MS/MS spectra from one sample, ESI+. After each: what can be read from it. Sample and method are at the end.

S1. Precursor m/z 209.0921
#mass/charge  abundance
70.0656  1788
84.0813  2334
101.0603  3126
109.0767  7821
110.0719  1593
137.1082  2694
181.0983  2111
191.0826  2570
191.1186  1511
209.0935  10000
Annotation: C10H13N2O3+; most likely C10H12N2O3 as [M+H]+. No structure assigned. Confidence 0.76. Collision energy 30.
Annotated peaks: 70.0656: C4H8N+; 84.0813: C5H10N+; 101.0603: C5H9O2+; 109.0767: C6H9N2+; 137.1082: C8H13N2+ (loss of C2O3); 181.0983: C9H13N2O2+ (loss of CO); 191.0826: C10H11N2O2+ (loss of H2O); 209.0935: precursor

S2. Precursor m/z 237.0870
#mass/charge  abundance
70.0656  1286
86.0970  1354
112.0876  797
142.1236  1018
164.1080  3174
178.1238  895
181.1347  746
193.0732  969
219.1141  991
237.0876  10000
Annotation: Ion formula probably C11H13N2O4+. A better scan would help confirm this. Collision energy 30.

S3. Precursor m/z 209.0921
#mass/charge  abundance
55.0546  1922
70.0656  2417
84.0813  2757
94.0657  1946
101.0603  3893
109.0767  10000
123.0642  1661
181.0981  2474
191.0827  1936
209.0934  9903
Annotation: C10H13N2O3+; most likely C10H12N2O3 as [M+H]+. No structure assigned. Confidence 0.85. Collision energy 30.
Annotated peaks: 55.0546: C4H7+; 70.0656: C4H8N+; 84.0813: C5H10N+; 94.0657: C6H8N+; 101.0603: C5H9O2+; 109.0767: C6H9N2+; 181.0981: C9H13N2O2+ (loss of CO); 191.0827: C10H11N2O2+ (loss of H2O); 209.0934: precursor

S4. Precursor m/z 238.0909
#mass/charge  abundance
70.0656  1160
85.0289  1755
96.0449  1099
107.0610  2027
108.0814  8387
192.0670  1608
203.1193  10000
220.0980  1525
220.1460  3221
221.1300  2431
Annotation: By mass alone: 108.0814 C7H10N+, 96.0449 C5H6NO+, 85.0289 C4H5O2+, 70.0656 C4H8N+. Collision energy 30.

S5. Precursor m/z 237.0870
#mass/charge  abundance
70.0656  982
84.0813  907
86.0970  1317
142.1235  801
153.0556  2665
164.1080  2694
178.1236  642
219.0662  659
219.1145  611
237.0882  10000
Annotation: Ion formula probably C11H13N2O4+. A better scan would help confirm this. Collision energy 30.

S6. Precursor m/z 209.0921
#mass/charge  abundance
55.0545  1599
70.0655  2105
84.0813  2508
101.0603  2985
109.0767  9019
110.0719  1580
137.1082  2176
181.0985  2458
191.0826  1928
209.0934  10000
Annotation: C10H13N2O3+; most likely C10H12N2O3 as [M+H]+. No structure assigned. Confidence 0.84. Collision energy 30.
Annotated peaks: 55.0545: C4H7+; 70.0655: C4H8N+; 84.0813: C5H10N+; 101.0603: C5H9O2+; 109.0767: C6H9N2+; 137.1082: C8H13N2+ (loss of C2O3); 181.0985: C9H13N2O2+ (loss of CO); 191.0826: C10H11N2O2+ (loss of H2O); 209.0934: precursor

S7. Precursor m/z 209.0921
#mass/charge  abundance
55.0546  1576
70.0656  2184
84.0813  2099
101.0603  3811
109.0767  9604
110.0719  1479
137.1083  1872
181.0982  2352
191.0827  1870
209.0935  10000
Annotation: C10H13N2O3+; most likely C10H12N2O3 as [M+H]+. No structure assigned. Confidence 0.82. Collision energy 30.
Annotated peaks: 55.0546: C4H7+; 70.0656: C4H8N+; 84.0813: C5H10N+; 101.0603: C5H9O2+; 109.0767: C6H9N2+; 137.1083: C8H13N2+ (loss of C2O3); 181.0982: C9H13N2O2+ (loss of CO); 191.0827: C10H11N2O2+ (loss of H2O); 209.0935: precursor

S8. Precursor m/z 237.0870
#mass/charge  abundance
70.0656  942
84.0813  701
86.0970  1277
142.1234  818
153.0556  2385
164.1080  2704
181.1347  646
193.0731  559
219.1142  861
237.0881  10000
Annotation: Ion formula probably C11H13N2O4+. A better scan would help confirm this. Collision energy 30.

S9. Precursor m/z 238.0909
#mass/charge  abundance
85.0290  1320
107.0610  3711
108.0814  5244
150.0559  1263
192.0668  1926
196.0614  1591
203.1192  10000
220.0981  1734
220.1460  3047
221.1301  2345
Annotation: By mass alone: 108.0814 C7H10N+, 85.0290 C4H5O2+. Collision energy 30.

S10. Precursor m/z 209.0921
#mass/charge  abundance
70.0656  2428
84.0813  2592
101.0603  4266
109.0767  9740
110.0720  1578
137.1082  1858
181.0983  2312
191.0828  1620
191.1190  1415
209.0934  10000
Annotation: C10H13N2O3+; most likely C10H12N2O3 as [M+H]+. No structure assigned. Confidence 0.80. Collision energy 30.
Annotated peaks: 70.0656: C4H8N+; 84.0813: C5H10N+; 101.0603: C5H9O2+; 109.0767: C6H9N2+; 137.1082: C8H13N2+ (loss of C2O3); 181.0983: C9H13N2O2+ (loss of CO); 191.0828: C10H11N2O2+ (loss of H2O); 209.0934: precursor

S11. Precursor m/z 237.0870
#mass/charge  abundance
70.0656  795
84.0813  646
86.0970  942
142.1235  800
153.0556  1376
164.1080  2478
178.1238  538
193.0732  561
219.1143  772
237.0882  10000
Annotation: Ion formula probably C11H13N2O4+. A better scan would help confirm this. Collision energy 30.

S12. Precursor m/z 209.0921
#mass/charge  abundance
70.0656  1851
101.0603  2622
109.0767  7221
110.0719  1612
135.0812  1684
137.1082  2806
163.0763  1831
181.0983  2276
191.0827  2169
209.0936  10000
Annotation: C10H13N2O3+; most likely C10H12N2O3 as [M+H]+. No structure assigned. Confidence 0.83. Collision energy 30.
Annotated peaks: 70.0656: C4H8N+; 101.0603: C5H9O2+; 109.0767: C6H9N2+; 135.0812: C9H11O+ (loss of CH2N2O2); 137.1082: C8H13N2+ (loss of C2O3); 181.0983: C9H13N2O2+ (loss of CO); 191.0827: C10H11N2O2+ (loss of H2O); 209.0936: precursor

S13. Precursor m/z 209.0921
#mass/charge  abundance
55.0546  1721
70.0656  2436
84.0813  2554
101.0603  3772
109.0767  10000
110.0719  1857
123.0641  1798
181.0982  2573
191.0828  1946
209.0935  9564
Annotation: C10H13N2O3+; most likely C10H12N2O3 as [M+H]+. No structure assigned. Confidence 0.85. Collision energy 30.
Annotated peaks: 55.0546: C4H7+; 70.0656: C4H8N+; 84.0813: C5H10N+; 101.0603: C5H9O2+; 109.0767: C6H9N2+; 181.0982: C9H13N2O2+ (loss of CO); 191.0828: C10H11N2O2+ (loss of H2O); 209.0935: precursor

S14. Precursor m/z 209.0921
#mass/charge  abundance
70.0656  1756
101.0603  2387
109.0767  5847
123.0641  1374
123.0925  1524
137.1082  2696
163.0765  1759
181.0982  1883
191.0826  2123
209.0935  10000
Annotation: C10H13N2O3+; most likely C10H12N2O3 as [M+H]+. No structure assigned. Confidence 0.82. Collision energy 30.
Annotated peaks: 70.0656: C4H8N+; 101.0603: C5H9O2+; 109.0767: C6H9N2+; 123.0925: C7H11N2+ (loss of C3H2O3); 137.1082: C8H13N2+ (loss of C2O3); 181.0982: C9H13N2O2+ (loss of CO); 191.0826: C10H11N2O2+ (loss of H2O); 209.0935: precursor

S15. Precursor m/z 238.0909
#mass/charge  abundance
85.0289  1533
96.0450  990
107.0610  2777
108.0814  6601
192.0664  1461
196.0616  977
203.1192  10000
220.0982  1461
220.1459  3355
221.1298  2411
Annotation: By mass alone: 108.0814 C7H10N+, 96.0450 C5H6NO+, 85.0289 C4H5O2+. Collision energy 30.

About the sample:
Acquired on: Thermo Orbitrap Exploris 480
Study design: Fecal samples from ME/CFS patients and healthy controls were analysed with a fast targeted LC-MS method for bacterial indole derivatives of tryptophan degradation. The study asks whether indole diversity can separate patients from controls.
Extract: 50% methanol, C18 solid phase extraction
Clinical group: healthy control
Material: feces
Sample: chromatography: Reversed phase; CORTECS UPLC T3 (50 x 2.1mm, 1.6um); condition: Control
Study: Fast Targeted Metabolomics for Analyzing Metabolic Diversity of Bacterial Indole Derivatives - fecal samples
